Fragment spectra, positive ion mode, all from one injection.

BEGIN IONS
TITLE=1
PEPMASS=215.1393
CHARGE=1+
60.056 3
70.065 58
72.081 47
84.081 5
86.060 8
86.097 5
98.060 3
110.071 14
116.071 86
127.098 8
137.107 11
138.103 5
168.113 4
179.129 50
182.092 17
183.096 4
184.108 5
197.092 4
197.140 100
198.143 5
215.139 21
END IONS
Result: Likely formula C10H18N2O3 ([M+H]+, ion C10H19N2O3+). Likely class: Carboxylic acids and derivatives. A better scan would help confirm this. Elutes at 0.4 min.
Fragment ions: 70.065 C4H8N+; 72.081 C4H10N+; 84.081 C5H10N+; 86.060 C4H8NO+; 86.097 C5H12N+; 116.071 C5H10NO2+ (C5H9NO lost); 137.107 C8H13N2+ (C2H6O3 lost); 215.139 C10H19N2O3+ precursor
Ranked candidates for C10H18N2O3 [M+H]+: H-Pro-Val-OH, CC(C)C(NC(=O)C1CCCN1)C(=O)O: 0.22; none of these: 0.78

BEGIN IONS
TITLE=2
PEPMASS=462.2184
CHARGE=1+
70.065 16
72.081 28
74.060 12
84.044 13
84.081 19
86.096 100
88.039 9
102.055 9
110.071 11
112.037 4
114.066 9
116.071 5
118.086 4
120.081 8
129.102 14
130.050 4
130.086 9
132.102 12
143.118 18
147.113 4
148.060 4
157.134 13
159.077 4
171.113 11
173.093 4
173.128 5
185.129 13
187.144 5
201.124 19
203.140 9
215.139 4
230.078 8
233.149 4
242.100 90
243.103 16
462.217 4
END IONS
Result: Best ion formula, uncertain: C18H32N5O9+. Elutes at 0.6 min.
Fragment ions: 70.065 C4H8N+; 72.081 C4H10N+; 74.060 C3H8NO+; 84.044 C4H6NO+; 84.081 C5H10N+; 86.096 C5H12N+; 88.039 C3H6NO2+; 102.055 C4H8NO2+; 110.071 C5H8N3+; 114.066 C4H8N3O+; 116.071 C5H10NO2+; 120.081 C8H10N+; 129.102 C6H13N2O+; 130.086 C6H12NO2+; 132.102 C6H14NO2+; 143.118 C7H15N2O+; 148.060 C5H10NO4+; 157.134 C8H17N2O+; 159.077 C6H11N2O3+; 171.113 C8H15N2O2+; 173.128 C8H17N2O2+; 185.129 C9H17N2O2+; 187.144 C9H19N2O2+; 201.124 C9H17N2O3+; 203.140 C9H19N2O3+; 230.078 C8H12N3O5+; 462.217 C18H32N5O9+ precursor

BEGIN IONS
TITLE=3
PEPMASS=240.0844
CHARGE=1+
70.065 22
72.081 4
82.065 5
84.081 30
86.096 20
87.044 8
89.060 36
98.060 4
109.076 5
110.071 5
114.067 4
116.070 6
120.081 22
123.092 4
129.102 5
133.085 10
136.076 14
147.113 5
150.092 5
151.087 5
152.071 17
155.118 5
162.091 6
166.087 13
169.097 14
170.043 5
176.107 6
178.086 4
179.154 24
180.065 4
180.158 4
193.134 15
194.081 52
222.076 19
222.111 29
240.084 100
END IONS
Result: Ion formula C9H15NNaO5+; adduct and structure open. This ion alone may not settle the call. Elutes at 0.7 min.
Fragment ions: 70.065 C4H8N+; 72.081 C4H10N+; 82.065 C5H8N+; 84.081 C5H10N+; 86.096 C5H12N+; 87.044 C4H7O2+; 89.060 C4H9O2+; 98.060 C5H8NO+; 116.070 C5H10NO2+; 120.081 C8H10N+; 133.085 C6H13O3+; 136.076 C8H10NO+; 152.071 C8H10NO2+ (CH5NaO3 lost); 166.087 C9H12NO2+ (H3NaO3 lost); 170.043 C5H9NNaO4+ (C4H6O lost); 180.065 C9H10NO3+ (H5NaO2 lost); 240.084 C9H15NNaO5+ precursor

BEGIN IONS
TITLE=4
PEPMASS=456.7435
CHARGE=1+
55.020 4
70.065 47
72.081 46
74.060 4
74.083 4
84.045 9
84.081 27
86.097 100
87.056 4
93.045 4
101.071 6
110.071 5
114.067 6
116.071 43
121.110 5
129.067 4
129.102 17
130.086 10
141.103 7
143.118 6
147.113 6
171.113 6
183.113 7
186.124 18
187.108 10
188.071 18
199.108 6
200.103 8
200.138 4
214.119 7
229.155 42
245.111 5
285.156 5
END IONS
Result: Low-mass fragments fit 147.113 C6H15N2O2+, 143.118 C7H15N2O+, 141.103 C7H13N2O+, 116.071 C5H10NO2+, 101.071 C4H9N2O+, 86.097 C5H12N+, 84.081 C5H10N+, 84.045 C4H6NO+, 72.081 C4H10N+, 70.065 C4H8N+. Commonly read as 86.097 (leucine or isoleucine immonium), 84.081 (lysine or pipecolate immonium), 70.065 (proline immonium), though other structures fit. Elutes at 0.8 min.

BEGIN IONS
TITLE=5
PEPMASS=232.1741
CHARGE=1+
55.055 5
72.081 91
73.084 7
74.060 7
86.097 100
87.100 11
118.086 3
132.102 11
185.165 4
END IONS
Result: [M+H]+ of C11H22N2O3; a weak lead is ValylIsoleucine, CCC(C)C(NC(=O)C(N)C(C)C)C(=O)O or something close to it. Likely class: Carboxylic acids and derivatives. What was isolated is the M+1 isotope of that ion. Elutes at 0.8 min.

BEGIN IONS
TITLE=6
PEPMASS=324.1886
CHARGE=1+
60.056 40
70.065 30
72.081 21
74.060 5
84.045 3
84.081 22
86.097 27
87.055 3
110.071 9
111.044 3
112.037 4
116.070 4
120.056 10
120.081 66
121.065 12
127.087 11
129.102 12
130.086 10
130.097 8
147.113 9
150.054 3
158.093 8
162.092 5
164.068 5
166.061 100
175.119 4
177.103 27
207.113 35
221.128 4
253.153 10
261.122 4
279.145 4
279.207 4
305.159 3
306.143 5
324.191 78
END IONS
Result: Best ion formula, uncertain: C14H27N3NaO4+. A better scan would help confirm this. Elutes at 0.9 min.
Fragment ions: 70.065 C4H8N+; 72.081 C4H10N+; 74.060 C3H8NO+; 84.081 C5H10N+; 86.097 C5H12N+; 110.071 C5H8N3+; 112.037 C3H7NNaO2+; 120.056 C6H6N3+; 120.081 C8H10N+; 121.065 C8H9O+; 127.087 C6H11N2O+; 129.102 C6H13N2O+; 130.086 C6H12NO2+; 130.097 C5H12N3O+; 147.113 C6H15N2O2+; 158.093 C6H12N3O2+; 162.092 C10H12NO+; 164.068 C7H11NNaO2+; 166.061 C7H8N3O2+; 177.103 C10H13N2O+; 207.113 C11H15N2O2+; 221.128 C12H17N2O2+; 253.153 C11H22N2NaO3+ (C3H5NO lost); 324.191 C14H27N3NaO4+ precursor

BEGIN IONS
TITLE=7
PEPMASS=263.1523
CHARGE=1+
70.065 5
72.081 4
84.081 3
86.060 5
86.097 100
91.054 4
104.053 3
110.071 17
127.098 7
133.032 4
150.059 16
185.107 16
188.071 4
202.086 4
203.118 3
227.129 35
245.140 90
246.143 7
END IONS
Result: Low-mass fragments fit 127.098 C5H11N4+, 110.071 C5H8N3+, 86.097 C5H12N+, 86.060 C4H8NO+, 70.065 C4H8N+. Commonly read as 110.071 (histidine immonium), 86.097 (leucine or isoleucine immonium), though other structures fit. Elutes at 1.1 min.

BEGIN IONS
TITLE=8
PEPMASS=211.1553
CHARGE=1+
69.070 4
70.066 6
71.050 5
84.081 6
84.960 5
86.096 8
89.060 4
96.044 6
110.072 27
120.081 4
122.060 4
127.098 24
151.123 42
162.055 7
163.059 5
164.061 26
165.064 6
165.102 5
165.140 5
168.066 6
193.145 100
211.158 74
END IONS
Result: Neutral losses: H2O to 193.145. Candidate ion formulas, none certain: C10H19N4O+ (score 0.72, explains 68%). If right, neutral C10H18N4O, [M+H]+. Under C10H19N4O+: main product ions: 193.145 C10H17N4+, 165.102 C9H13N2O+, 151.123 C9H15N2+, 127.098 C5H11N4+, 110.072 C5H8N3+, 96.044 C5H6NO+, 86.096 C5H12N+, 84.081 C5H10N+, 71.050 C4H7O+, 70.066 C4H8N+. Elutes at 1.4 min.

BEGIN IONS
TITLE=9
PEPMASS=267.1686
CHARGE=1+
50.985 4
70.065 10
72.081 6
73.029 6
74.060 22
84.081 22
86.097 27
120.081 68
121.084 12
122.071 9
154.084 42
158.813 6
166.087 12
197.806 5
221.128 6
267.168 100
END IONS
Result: [M+Na]+ of C12H24N2O3; a weak lead is Leucylleucine, CC(C)CC(N)C(=O)NC(CC(C)C)C(=O)O or something close to it. Likely class: Carboxylic acids and derivatives. Elutes at 1.5 min.
Fragment ions: 50.985 CNaO+; 70.065 C4H8N+; 72.081 C4H10N+; 73.029 C3H5O2+; 74.060 C3H8NO+; 84.081 C5H10N+; 86.097 C5H12N+; 120.081 C8H10N+; 154.084 C6H13NNaO2+; 166.087 C9H12NO2+; 267.168 C12H24N2NaO3+ precursor
Ranked candidates for C12H24N2O3 [M+Na]+: Isoleucylisoleucine, CCC(C)C(N)C(=O)NC(C(=O)O)C(C)CC: 0.06; H-Ile-Leu-OH, CCC(C)C(N)C(=O)NC(CC(C)C)C(=O)O: 0.04; Leucylleucine, CC(C)CC(N)C(=O)NC(CC(C)C)C(=O)O: 0.04; none of these: 0.86

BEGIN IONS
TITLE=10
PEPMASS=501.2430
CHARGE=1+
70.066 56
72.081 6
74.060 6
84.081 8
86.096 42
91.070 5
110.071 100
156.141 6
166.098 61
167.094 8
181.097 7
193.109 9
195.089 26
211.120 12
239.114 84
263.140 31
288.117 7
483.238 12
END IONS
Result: Likely formula C24H32N6O6 ([M+H]+, ion C24H33N6O6+). Likely class: Polypeptides. A better scan would help confirm this. Elutes at 1.7 min.
Fragment ions: 70.066 C4H8N+; 72.081 C4H10N+; 74.060 C3H8NO+; 84.081 C5H10N+; 86.096 C5H12N+; 110.071 C5H8N3+; 166.098 C8H12N3O+; 167.094 C7H11N4O+; 181.097 C9H13N2O2+; 193.109 C9H13N4O+; 195.089 C8H11N4O2+; 239.114 C10H15N4O3+; 263.140 C14H19N2O3+
Ranked candidates for C24H32N6O6 [M+H]+: CC(O)C(NC(=O)C(N)Cc1cnc[nH]1)C(=O)N1CCCC1C(=O)NC(Cc1ccccc1)C(=O)O (in silico): 0.17; none of these: 0.83

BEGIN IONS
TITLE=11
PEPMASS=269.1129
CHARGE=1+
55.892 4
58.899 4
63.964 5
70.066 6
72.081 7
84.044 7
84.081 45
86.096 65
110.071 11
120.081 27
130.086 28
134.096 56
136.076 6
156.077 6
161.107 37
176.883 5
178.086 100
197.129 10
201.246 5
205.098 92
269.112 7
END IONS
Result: Likely formula C12H16N2O5 ([M+H]+, ion C12H17N2O5+). Likely class: Carboxylic acids and derivatives. Elutes at 1.8 min.
Fragment ions: 70.066 C4H8N+; 72.081 C4H10N+; 84.044 C4H6NO+; 84.081 C5H10N+; 86.096 C5H12N+; 120.081 C8H10N+; 130.086 C6H12NO2+; 134.096 C9H12N+; 136.076 C8H10NO+; 161.107 C10H13N2+; 178.086 C10H12NO2+ (C2H5NO3 lost); 197.129 C10H17N2O2+ (C2O3 lost); 205.098 C11H13N2O2+ (CH2O2 + H2O lost); 269.112 C12H17N2O5+ precursor

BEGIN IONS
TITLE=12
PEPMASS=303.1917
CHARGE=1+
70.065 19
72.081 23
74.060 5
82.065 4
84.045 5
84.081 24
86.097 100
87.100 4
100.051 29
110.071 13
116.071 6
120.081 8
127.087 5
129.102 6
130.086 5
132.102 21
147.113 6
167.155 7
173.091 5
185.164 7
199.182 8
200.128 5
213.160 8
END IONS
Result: Likely formula C14H26N2O5 ([M+H]+, ion C14H27N2O5+). Likely class: Carboxylic acids and derivatives. Elutes at 1.8 min.
Fragment ions: 70.065 C4H8N+; 72.081 C4H10N+; 74.060 C3H8NO+; 82.065 C5H8N+; 84.045 C4H6NO+; 84.081 C5H10N+; 86.097 C5H12N+; 116.071 C5H10NO2+; 120.081 C8H10N+; 127.087 C6H11N2O+; 129.102 C6H13N2O+; 130.086 C6H12NO2+; 132.102 C6H14NO2+; 147.113 C6H15N2O2+; 167.155 C10H19N2+; 173.091 C7H13N2O3+; 185.164 C10H21N2O+; 199.182 C11H23N2O+; 200.128 C10H18NO3+; 213.160 C11H21N2O2+ (C3H6O3 lost)

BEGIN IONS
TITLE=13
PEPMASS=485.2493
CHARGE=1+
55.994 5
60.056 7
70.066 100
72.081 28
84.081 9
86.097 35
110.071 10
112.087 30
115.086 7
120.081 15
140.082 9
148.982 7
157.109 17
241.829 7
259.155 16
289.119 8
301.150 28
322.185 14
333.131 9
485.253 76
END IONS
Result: [M+H]+ of C24H32N6O5; probably Arg-Phe-Tyr, NC(N)=NCCCC(N)C(=O)NC(Cc1ccccc1)C(=O)NC(Cc1ccc(O)cc1)C(=O)O or a near isomer. Likely class: Polypeptides. Elutes at 1.9 min.
Fragment ions: 70.066 C4H8N+; 72.081 C4H10N+; 84.081 C5H10N+; 86.097 C5H12N+; 110.071 C5H8N3+; 112.087 C5H10N3+; 115.086 C5H11N2O+; 120.081 C8H10N+; 140.082 C6H10N3O+; 157.109 C6H13N4O+; 289.119 C15H17N2O4+; 301.150 C12H21N4O5+; 333.131 C14H17N6O4+; 485.253 C24H33N6O5+ precursor
Ranked candidates for C24H32N6O5 [M+H]+: Arg-Phe-Tyr, NC(N)=NCCCC(N)C(=O)NC(Cc1ccccc1)C(=O)NC(Cc1ccc(O)cc1)C(=O)O: 0.73; none of these: 0.27

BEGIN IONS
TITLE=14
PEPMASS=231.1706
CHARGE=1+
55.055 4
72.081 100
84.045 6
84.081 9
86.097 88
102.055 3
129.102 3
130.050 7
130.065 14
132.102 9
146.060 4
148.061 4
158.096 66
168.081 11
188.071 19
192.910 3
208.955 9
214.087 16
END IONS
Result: Likely formula C11H22N2O3 ([M+H]+, ion C11H23N2O3+). Likely class: Carboxylic acids and derivatives. Elutes at 1.9 min.
Fragment ions: 55.055 C4H7+; 72.081 C4H10N+; 84.045 C4H6NO+; 84.081 C5H10N+; 86.097 C5H12N+; 130.050 C5H8NO3+; 132.102 C6H14NO2+ (C5H9NO lost)
Ranked candidates for C11H22N2O3 [M+H]+: Valylleucine, CC(C)CC(NC(=O)C(N)C(C)C)C(=O)O: 0.20; ValylIsoleucine, CCC(C)C(NC(=O)C(N)C(C)C)C(=O)O: 0.08; 2-(5-aminopentanoylamino)-4-methylpentanoic acid, CC(C)CC(NC(=O)CCCCN)C(=O)O: 0.05; none of these: 0.67

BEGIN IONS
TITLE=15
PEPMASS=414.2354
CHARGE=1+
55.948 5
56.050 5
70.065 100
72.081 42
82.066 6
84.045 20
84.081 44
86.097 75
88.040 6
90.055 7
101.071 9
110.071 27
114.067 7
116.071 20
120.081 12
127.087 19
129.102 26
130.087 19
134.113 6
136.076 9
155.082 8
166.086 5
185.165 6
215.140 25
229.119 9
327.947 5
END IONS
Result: Likely formula C18H31N5O6 ([M+H]+, ion C18H32N5O6+). Likely class: Polypeptides. A better scan would help confirm this. Elutes at 2.0 min.
Fragment ions: 56.050 C3H6N+; 70.065 C4H8N+; 72.081 C4H10N+; 82.066 C5H8N+; 84.045 C4H6NO+; 84.081 C5H10N+; 86.097 C5H12N+; 88.040 C3H6NO2+; 90.055 C3H8NO2+; 101.071 C4H9N2O+; 110.071 C5H8N3+; 114.067 C4H8N3O+; 116.071 C5H10NO2+; 120.081 C8H10N+; 127.087 C6H11N2O+; 129.102 C6H13N2O+; 130.087 C6H12NO2+; 136.076 C8H10NO+; 155.082 C7H11N2O2+; 166.086 C9H12NO2+; 185.165 C10H21N2O+; 215.140 C10H19N2O3+; 229.119 C10H17N2O4+
Ranked candidates for C18H31N5O6 [M+H]+: CCC(C)C(NC(=O)C1CCCN1C(=O)C(N)CC(N)=O)C(=O)NC(C)C(=O)O (in silico): 0.06; CC(C)CC(NC(=O)C1CCCN1C(=O)C(N)CC(N)=O)C(=O)NC(C)C(=O)O (in silico): 0.05; none of these: 0.89
